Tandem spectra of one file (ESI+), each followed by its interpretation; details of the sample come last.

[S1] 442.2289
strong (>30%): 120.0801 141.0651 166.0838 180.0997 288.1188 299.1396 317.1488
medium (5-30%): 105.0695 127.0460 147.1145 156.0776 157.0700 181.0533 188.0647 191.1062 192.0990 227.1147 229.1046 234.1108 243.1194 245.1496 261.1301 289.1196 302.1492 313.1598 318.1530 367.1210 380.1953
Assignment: Small ions: 141.0651 C6H9N2O2+, 120.0801 C8H10N+, 105.0695 C8H9+. It comes off at 4.5 min.

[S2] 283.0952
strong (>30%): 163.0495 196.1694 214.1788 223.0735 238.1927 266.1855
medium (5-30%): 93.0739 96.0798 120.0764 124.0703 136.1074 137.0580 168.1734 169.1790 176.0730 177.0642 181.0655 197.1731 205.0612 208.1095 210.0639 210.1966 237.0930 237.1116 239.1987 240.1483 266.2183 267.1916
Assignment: Losses from the precursor: C2H4O2 to 223.0735. Small ions: 96.0798 C6H10N+. It comes off at 4.6 min.

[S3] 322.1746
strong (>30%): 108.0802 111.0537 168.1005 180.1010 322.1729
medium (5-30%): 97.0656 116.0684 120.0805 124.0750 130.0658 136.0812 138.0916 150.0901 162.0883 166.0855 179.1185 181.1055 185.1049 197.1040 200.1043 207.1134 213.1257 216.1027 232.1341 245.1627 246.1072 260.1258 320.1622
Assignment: Small ions: 138.0916 C8H12NO+, 120.0805 C8H10N+, 108.0802 C7H10N+. It comes off at 4.6 min.

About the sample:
Listed for the study as a whole: Homo sapiens, Rattus norvegicus
Mass spectrometer: maXis
Preparation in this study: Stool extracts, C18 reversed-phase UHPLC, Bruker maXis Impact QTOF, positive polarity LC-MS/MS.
Material: stool
Method: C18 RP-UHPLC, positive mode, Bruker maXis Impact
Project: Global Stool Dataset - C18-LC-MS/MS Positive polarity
Keywords: Stool
